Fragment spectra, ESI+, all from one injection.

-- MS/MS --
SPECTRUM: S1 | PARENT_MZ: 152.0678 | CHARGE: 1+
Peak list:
peak 59.0494 I=89 = C3H7O+
peak 73.0647 I=999 = C4H9O+
peak 74.0680 I=40
peak 89.0596 I=657 = C4H9O2+
peak 93.0698 I=58
peak 107.0489 I=56
peak 107.0855 I=65
peak 111.9683 I=52
peak 117.0909 I=180
peak 125.0598 I=58
peak 135.0439 I=62
peak 135.1014 I=421
peak 152.0698 I=139
-> Tentative composition C6H11NNaO2+. RT 109 s.

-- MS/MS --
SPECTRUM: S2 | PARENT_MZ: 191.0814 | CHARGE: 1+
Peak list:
peak 57.0700 I=62
peak 59.0493 I=474 = C3H7O+
peak 70.0651 I=107 = C4H8N+
peak 71.0126 I=21 = C3H3O2+
peak 71.0490 I=136 = C4H7O+
peak 73.0647 I=75
peak 85.0281 I=32 = C4H5O2+
peak 86.0597 I=35 = C4H8NO+
peak 101.0596 I=82
peak 103.9552 I=32
peak 105.9540 I=28
peak 105.9626 I=135
peak 114.0548 I=103 = C5H8NO2+
peak 115.0580 I=31
peak 117.0541 I=43
peak 125.9638 I=24
peak 130.0492 I=47
peak 134.0809 I=173
peak 149.0230 I=66
peak 149.9521 I=53
peak 154.9664 I=29
peak 176.0576 I=117 = C9H8N2O2+•
peak 191.0811 I=999 = C10H11N2O2+ precursor
-> C10H11N2O2+; most likely C10H10N2O2 as [M+H]+. No structure assigned. RT 109 s.

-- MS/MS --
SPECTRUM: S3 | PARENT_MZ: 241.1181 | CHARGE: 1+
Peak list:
peak 59.0491 I=45 = C3H7O+
peak 70.0649 I=999 = C4H8N+
peak 112.0753 I=625 = C6H10NO+
peak 113.9633 I=48
peak 130.0860 I=82 = C6H12NO2+
peak 131.9742 I=58
peak 140.0338 I=42 = C6H6NO3+
peak 147.8638 I=44
peak 157.9897 I=126
peak 178.0980 I=55
peak 181.0964 I=187 = C9H13N2O2+
peak 192.0767 I=40
peak 196.1084 I=114
peak 199.9995 I=375
peak 200.2005 I=90
peak 218.0098 I=47
peak 223.1086 I=79 = C11H15N2O3+
peak 233.7550 I=46
peak 241.1180 I=113 = C11H17N2O4+ precursor
-> Tentative composition C11H17N2O4+. RT 110 s.

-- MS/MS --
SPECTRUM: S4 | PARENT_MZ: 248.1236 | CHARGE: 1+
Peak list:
peak 70.0651 I=999 = C4H8N+
peak 86.0599 I=41 = C4H8NO+
peak 112.0755 I=112 = C6H10NO+
peak 113.0707 I=42 = C5H9N2O+
peak 114.0550 I=74 = C5H8NO2+
peak 114.0912 I=62 = C6H12NO+
peak 118.0775 I=125
peak 125.0707 I=225 = C6H9N2O+
peak 127.0863 I=212 = C6H11N2O+
peak 128.0704 I=122 = C6H10NO2+
peak 140.0340 I=60 = C6H6NO3+
peak 159.0762 I=50 = C6H11N2O3+
peak 161.0958 I=367
peak 171.0762 I=887 = C7H11N2O3+
peak 199.0710 I=282 = C8H11N2O4+
peak 201.1230 I=110
peak 217.0815 I=197 = C8H13N2O5+
peak 233.0695 I=55
-> C9H18N3O5+; most likely C9H17N3O5 as [M+H]+. No structure assigned. RT 110 s.

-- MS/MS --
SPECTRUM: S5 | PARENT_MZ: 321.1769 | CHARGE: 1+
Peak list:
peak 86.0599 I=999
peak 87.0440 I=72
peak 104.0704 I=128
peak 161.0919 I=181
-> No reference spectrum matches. Candidate ion formulas, none certain: C12H25N4O6+ 0.45. Small ions: 104.0704 C4H10NO2+, 87.0440 C4H7O2+, 86.0599 C4H8NO+. RT 109 s.

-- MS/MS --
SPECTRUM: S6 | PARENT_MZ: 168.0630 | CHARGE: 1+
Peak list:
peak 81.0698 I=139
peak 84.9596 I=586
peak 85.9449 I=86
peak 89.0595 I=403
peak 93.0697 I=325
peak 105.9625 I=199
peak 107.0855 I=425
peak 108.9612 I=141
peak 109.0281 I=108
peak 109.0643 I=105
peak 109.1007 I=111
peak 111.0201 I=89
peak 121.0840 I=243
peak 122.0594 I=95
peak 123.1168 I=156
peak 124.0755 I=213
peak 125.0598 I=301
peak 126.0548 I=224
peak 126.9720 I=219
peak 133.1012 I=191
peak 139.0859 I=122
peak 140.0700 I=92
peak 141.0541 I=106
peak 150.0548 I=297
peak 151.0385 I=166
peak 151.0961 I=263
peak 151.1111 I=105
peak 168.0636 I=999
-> Ion formula C6H11NNaO3+; adduct and structure open. Another ion of the same compound would help confirm this. Some main peaks are unassigned, so the spectrum may be mixed. RT 109 s.

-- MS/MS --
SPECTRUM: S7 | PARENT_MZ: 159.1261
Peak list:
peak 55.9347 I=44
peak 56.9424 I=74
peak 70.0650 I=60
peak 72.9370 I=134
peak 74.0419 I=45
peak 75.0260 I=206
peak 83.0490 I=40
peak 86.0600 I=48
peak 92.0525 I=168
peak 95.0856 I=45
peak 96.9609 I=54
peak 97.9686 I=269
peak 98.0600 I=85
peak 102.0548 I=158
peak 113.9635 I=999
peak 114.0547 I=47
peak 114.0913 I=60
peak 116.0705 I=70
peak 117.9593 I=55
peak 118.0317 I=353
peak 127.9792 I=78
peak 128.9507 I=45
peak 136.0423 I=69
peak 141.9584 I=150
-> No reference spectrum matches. Formula: undetermined. Small ions: 116.0705 C5H10NO2+, 102.0548 C4H8NO2+. RT 108 s.

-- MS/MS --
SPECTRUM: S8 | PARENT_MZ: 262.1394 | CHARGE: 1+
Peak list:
peak 70.0651 I=429 = C4H8N+
peak 86.0599 I=138 = C4H8NO+
peak 96.0443 I=44 = C5H6NO+
peak 114.0913 I=41 = C6H12NO+
peak 121.0645 I=42 = C8H9O+
peak 149.0599 I=122 = C9H9O2+
peak 167.0701 I=999 = C9H11O3+
peak 177.0543 I=538
peak 185.0921 I=561 = C8H13N2O3+
peak 209.0801 I=265
peak 227.0916 I=52
peak 231.0981 I=119 = C9H15N2O5+
-> Tentative composition C10H20N3O5+. Another ion of the same compound would help confirm this. RT 106 s.

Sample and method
Organisms in the study include: Aspergillaceae sp., Meruliaceae sp.
Instrument: Q Exactive Plus
Material: unwetted wood shavings
Extract: 50/50 methanol/water
Study: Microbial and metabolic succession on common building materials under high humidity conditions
